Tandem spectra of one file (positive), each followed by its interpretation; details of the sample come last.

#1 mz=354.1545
top, 60-100%: 319.1188 [C17H19O6+ loss of H2O + NH3] 337.1312 354.1550 [C17H24NO7+ (precursor)]
high, 25-60%: 245.1175 [C15H17O3+] 262.1085 [C14H16NO4+ loss of C3H8O3] 273.1125 [C16H17O4+ loss of CH7NO3] 276.1240 [C15H18NO4+ loss of C2H6O3] 280.1546 [C15H22NO4+ loss of C2H2O3] 291.1239 [C16H19O5+ loss of CH5NO2] 304.1185 [C16H18NO5+ loss of CH6O2] 318.1342 [C17H20NO5+ loss of 2 H2O] 319.1548 322.1303 [C16H20NO6+ loss of CH4O] 336.1443 [C17H22NO6+ loss of H2O]
Composition C17H24NO7+; not identified further. (p = 0.91). Eluted at 4.1 min.

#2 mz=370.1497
top, 60-100%: 307.1176 [C16H19O6+ loss of CH5NO2] 335.1124 335.1493 353.1240 [C17H21O8+ loss of NH3]
high, 25-60%: 243.1024 [C15H15O3+] 289.1071 [C16H17O5+ loss of CH7NO3] 289.1434 292.1188 [C15H18NO5+ loss of C2H6O3] 317.1016 317.1384 338.1242 [C16H20NO7+ loss of CH4O] 352.1387 353.1609 370.1486 [C17H24NO8+ (precursor)]
Composition C17H24NO8+; not identified further. (p = 0.99). Eluted at 4.2 min.

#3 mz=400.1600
top, 60-100%: 319.1176 [C17H19O6+ loss of CH7NO3] 365.1229 383.1298
high, 25-60%: 259.0967 [C15H15O4+] 273.1124 [C16H17O4+] 301.1071 [C17H17O5+ loss of CH9NO4] 301.1436 305.1024 [C16H17O6+ loss of C2H9NO3] 319.1543 337.1284 [C17H21O7+ loss of CH5NO2] 347.1122 347.1494 351.1091 [C17H19O8+ loss of CH7NO] 365.1606
C18H26NO9+; most likely C18H22O9 as [M+NH4]+. No structure assigned. (p = 0.98). Eluted at 4.3 min.

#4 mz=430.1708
top, 60-100%: 349.1283 [C18H21O7+ loss of CH7NO3] 377.1226 395.1336
high, 25-60%: 271.0966 [C16H15O4+] 289.1075 [C16H17O5+] 303.1230 [C17H19O5+] 317.1020 [C17H17O6+] 331.1175 335.1127 [C17H19O7+ loss of C2H9NO3] 363.1074 367.1390 [C18H23O8+ loss of CH5NO2] 377.1608 381.1181 [C18H21O9+ loss of CH7NO] 413.1415
C19H28NO10+; most likely C19H24O10 as [M+NH4]+. No structure assigned. (p = 0.98). Eluted at 4.3 min.

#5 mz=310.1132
top, 60-100%: 103.0393 [C4H7O3+]
high, 25-60%: 163.0600 [C6H11O5+]
mid, 5-25%: 113.0236 [C5H5O3+] 131.0339 [C5H7O4+] 149.0444 [C5H9O5+]
C11H20NO9+; most likely C11H16O9 as [M+NH4]+. No structure assigned. (p = 0.88). Eluted at 4.3 min.

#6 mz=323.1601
top, 60-100%: 120.0810 [C8H10N+] 176.0918 [C7H14NO4+] 323.1595 [C16H23N2O5+ (precursor)]
high, 25-60%: 116.0708 [C5H10NO2+] 144.0655 [C6H10NO3+]
mid, 5-25%: 84.0450 [C4H6NO+] 158.0812 [C7H12NO3+] 159.0654 [C7H11O4+] 263.1385 291.0958 291.1334 305.1104 305.1468 306.1338 [C16H20NO5+ loss of NH3]
Likely COC(=O)CCC(NC(=O)C(N)Cc1ccccc1)C(=O)OC or a close isomer (C16H22N2O5, [M+H]+). Class: Carboxylic acids and derivatives. (p = 0.71). Eluted at 4.3 min.
Chance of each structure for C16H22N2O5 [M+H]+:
  71% COC(=O)CCC(NC(=O)C(N)Cc1ccccc1)C(=O)OC
  29% none of these

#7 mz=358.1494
top, 60-100%: 323.1125 341.1232 [C16H21O8+ loss of NH3]
high, 25-60%: 217.0861 [C13H13O3+] 231.1014 [C14H15O3+] 249.1120 [C14H17O4+] 259.1329 263.0917 [C14H15O5+ loss of C2H9NO3] 277.1073 [C15H17O5+ loss of CH7NO3] 277.1432 295.1177 [C15H19O6+ loss of CH5NO2] 305.1020 [C16H17O6+ loss of 2 H2O + NH3] 305.1382 309.0976 [C15H17O7+ loss of CH7NO] 323.1489
C16H24NO8+; most likely C16H20O8 as [M+NH4]+. No structure assigned. (p = 0.99). Eluted at 4.3 min.

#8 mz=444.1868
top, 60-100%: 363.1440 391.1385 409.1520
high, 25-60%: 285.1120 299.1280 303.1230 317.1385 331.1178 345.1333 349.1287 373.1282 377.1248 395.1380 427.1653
C20H30NO10+; most likely C20H26O10 as [M+NH4]+. No structure assigned. Eluted at 4.3 min.

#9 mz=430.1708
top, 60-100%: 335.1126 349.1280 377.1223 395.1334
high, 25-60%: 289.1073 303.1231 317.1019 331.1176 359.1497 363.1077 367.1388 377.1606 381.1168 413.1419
C19H28NO10+; most likely C19H24O10 as [M+NH4]+. No structure assigned. Eluted at 4.4 min.

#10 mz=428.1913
top, 60-100%: 347.1496 [C19H23O6+ loss of CH7NO3] 365.1233 [C18H21O8+ loss of C2H9NO] 375.1440 [C20H23O7+ loss of 2 H2O + NH3] 393.1173 393.1554 [C20H25O8+ loss of H2O + NH3]
high, 25-60%: 101.0601 [C5H9O2+] 169.0496 [C8H9O4+] 287.1282 [C17H19O4+] 315.1229 [C18H19O5+] 329.1388 [C19H21O5+ loss of CH9NO4] 333.1341 [C18H21O6+ loss of C2H9NO3] 347.1124 411.1286 411.1683
C20H30NO9+; most likely C20H26O9 as [M+NH4]+. No structure assigned. (p = 0.97). Eluted at 4.4 min.

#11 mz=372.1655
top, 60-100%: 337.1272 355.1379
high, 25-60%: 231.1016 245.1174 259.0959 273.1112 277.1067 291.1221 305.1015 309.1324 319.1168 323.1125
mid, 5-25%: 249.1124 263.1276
Composition C17H26NO8+; not identified further. A better scan would help confirm this. Eluted at 4.4 min.

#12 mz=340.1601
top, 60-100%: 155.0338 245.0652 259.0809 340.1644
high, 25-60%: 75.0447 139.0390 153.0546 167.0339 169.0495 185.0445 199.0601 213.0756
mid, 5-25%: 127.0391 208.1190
Mass differences fit C5H8O4 to 208.1190. Fragments with one fitting formula: 139.0390 C7H7O3+, 127.0391 C6H7O3+, 75.0447 C3H7O2+. Eluted at 4.4 min.

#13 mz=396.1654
top, 60-100%: 361.1284 [C19H21O7+ loss of H2O + NH3] 379.1378 396.1656 [C19H26NO8+ (precursor)]
high, 25-60%: 83.0497 [C5H7O+] 111.0443 [C6H7O2+] 125.0599 [C7H9O2+] 315.1219 318.1344 [C17H20NO5+ loss of C2H6O3] 333.1336 [C18H21O6+ loss of CH5NO2] 343.1176 343.1542 361.1660 364.1409 [C18H22NO7+ loss of CH4O] 378.1549 [C19H24NO7+ loss of H2O]
Composition C19H26NO8+; not identified further. (p = 1.00). Eluted at 4.5 min.

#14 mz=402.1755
top, 60-100%: 321.1334 [C17H21O6+ loss of CH7NO3] 349.1283 [C18H21O7+ loss of 2 H2O + NH3] 367.1387
high, 25-60%: 155.0703 [C8H11O3+] 231.0864 [C10H15O6+] 247.0963 261.1125 [C15H17O4+] 289.1073 [C16H17O5+] 303.1230 [C17H19O5+ loss of CH9NO4] 307.1178 [C16H19O6+ loss of C2H9NO3] 335.1127 [C17H19O7+ loss of CH9NO2] 339.1443 [C17H23O7+ loss of CH5NO2] 353.1236 [C17H21O8+ loss of CH7NO] 385.1512 [C18H25O9+ loss of NH3]
C18H28NO9+; most likely C18H24O9 as [M+NH4]+. No structure assigned. (p = 0.97). Eluted at 4.5 min.

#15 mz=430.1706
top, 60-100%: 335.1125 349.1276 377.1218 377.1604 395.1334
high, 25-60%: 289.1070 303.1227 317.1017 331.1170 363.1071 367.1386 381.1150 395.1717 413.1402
C19H28NO10+; most likely C19H24O10 as [M+NH4]+. No structure assigned. Eluted at 4.5 min.

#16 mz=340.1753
top, 60-100%: 280.1544 [C15H22NO4+ loss of C2H4O2] 340.1756 [C17H26NO6+ (precursor)]
high, 25-60%: 202.1226 [C13H16NO+] 308.1129
mid, 5-25%: 80.0501 [C5H6N+] 88.0399 [C3H6NO2+] 140.0705 [C7H10NO2+] 262.1078 [C14H16NO4+ loss of C3H10O2] 262.1442 [C15H20NO3+ loss of C2H6O3] 280.1189 [C14H18NO5+ loss of C3H8O] 290.1026 305.1384 [C17H21O5+ loss of H2O + NH3] 322.1287 323.1522
C17H26NO6+; most likely C17H25NO6 as [M+H]+. No structure assigned. (p = 0.86). Eluted at 4.5 min.

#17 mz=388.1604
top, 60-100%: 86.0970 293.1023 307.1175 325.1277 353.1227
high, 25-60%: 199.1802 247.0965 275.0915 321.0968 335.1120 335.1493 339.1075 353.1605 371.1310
Composition C17H26NO9+; not identified further. Eluted at 4.5 min.

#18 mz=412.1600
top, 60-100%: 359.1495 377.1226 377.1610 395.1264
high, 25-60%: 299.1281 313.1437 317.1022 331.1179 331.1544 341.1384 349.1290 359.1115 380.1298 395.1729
Composition C19H26NO9+; not identified further. Eluted at 4.5 min.

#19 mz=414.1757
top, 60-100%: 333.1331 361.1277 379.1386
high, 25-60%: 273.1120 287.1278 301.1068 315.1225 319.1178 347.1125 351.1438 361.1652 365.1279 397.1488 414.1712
C19H28NO9+; most likely C19H24O9 as [M+NH4]+. No structure assigned. Eluted at 4.6 min.

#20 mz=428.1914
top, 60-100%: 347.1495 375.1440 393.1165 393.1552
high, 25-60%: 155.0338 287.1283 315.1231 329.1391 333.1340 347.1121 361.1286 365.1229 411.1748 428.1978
Mass differences fit H2O + NH3 to 393.1552. Eluted at 4.6 min.

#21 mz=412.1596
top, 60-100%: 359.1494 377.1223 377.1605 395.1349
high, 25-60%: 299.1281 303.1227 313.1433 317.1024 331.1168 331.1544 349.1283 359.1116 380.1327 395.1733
Composition C19H26NO9+; not identified further. Eluted at 4.6 min.

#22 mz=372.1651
top, 60-100%: 337.1281
high, 25-60%: 231.1014 [C14H15O3+] 249.1118 259.0968 [C15H15O4+] 273.1121 [C16H17O4+ loss of CH9NO4] 277.1070 [C15H17O5+ loss of C2H9NO3] 291.1228 [C16H19O5+ loss of CH7NO3] 305.1019 309.1335 [C16H21O6+ loss of CH5NO2] 319.1174 323.1118 355.1376 372.1685 [C17H26NO8+ (precursor)]
mid, 5-25%: 217.0860
C17H26NO8+; most likely C17H22O8 as [M+NH4]+. No structure assigned. (p = 0.97). Eluted at 4.6 min.

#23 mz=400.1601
top, 60-100%: 337.1282 347.1492 365.1222 365.1602 383.1337 [C18H23O9+ loss of NH3]
high, 25-60%: 259.0967 [C15H15O4+] 273.1124 [C16H17O4+] 287.0915 [C16H15O5+] 301.1432 305.1021 [C16H17O6+ loss of C2H9NO3] 319.1176 319.1541 347.1118 351.1080 [C17H19O8+ loss of CH7NO]
C18H26NO9+; most likely C18H22O9 as [M+NH4]+. No structure assigned. (p = 0.99). Eluted at 4.6 min.

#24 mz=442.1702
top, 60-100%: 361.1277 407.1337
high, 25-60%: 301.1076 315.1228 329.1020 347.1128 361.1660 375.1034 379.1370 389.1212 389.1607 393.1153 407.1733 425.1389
C20H28NO10+; most likely C20H24O10 as [M+NH4]+. No structure assigned. Eluted at 4.7 min.

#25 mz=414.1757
top, 60-100%: 379.1386
high, 25-60%: 259.0964 273.1121 [C16H17O4+] 287.1278 [C17H19O4+] 301.1070 [C17H17O5+] 315.1226 319.1180 [C17H19O6+ loss of C2H9NO3] 333.1333 337.1287 [C17H21O7+ loss of C2H7NO2] 347.1132 [C18H19O7+ loss of CH9NO2] 351.1439 361.1280 365.1245 [C18H21O8+ loss of CH7NO] 397.1489
C19H28NO9+; most likely C19H24O9 as [M+NH4]+. No structure assigned. (p = 0.96). Eluted at 4.7 min.

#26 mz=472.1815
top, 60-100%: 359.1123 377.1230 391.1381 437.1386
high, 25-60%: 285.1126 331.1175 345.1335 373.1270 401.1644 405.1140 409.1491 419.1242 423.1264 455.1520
C21H30NO11+; most likely C21H26O11 as [M+NH4]+. No structure assigned. Eluted at 4.7 min.

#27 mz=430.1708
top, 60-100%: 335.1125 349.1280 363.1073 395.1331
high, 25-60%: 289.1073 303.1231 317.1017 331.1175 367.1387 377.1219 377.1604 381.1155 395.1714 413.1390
C19H28NO10+; most likely C19H24O10 as [M+NH4]+. No structure assigned. Eluted at 4.7 min.

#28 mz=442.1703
top, 60-100%: 87.0446 [C4H7O2+] 187.0604 [C8H11O5+] 361.1284 [C19H21O7+ loss of CH7NO3] 379.1388 [C19H23O8+ loss of CH5NO2] 389.1606 407.1335
high, 25-60%: 127.0395 [C6H7O3+] 155.0338 [C7H7O4+] 347.1129 [C18H19O7+ loss of C2H9NO3] 375.1034 389.1219 393.1159 407.1729 425.1383
C20H28NO10+; most likely C20H24O10 as [M+NH4]+. No structure assigned. (p = 0.99). Eluted at 4.8 min.

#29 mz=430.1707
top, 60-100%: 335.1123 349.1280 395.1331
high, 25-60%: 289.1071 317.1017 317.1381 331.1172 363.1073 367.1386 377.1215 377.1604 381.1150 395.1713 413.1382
C19H28NO10+; most likely C19H24O10 as [M+NH4]+. No structure assigned. Eluted at 4.8 min.

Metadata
Source given for the study: environmental samples
Acquired on: Q Exactive
Sample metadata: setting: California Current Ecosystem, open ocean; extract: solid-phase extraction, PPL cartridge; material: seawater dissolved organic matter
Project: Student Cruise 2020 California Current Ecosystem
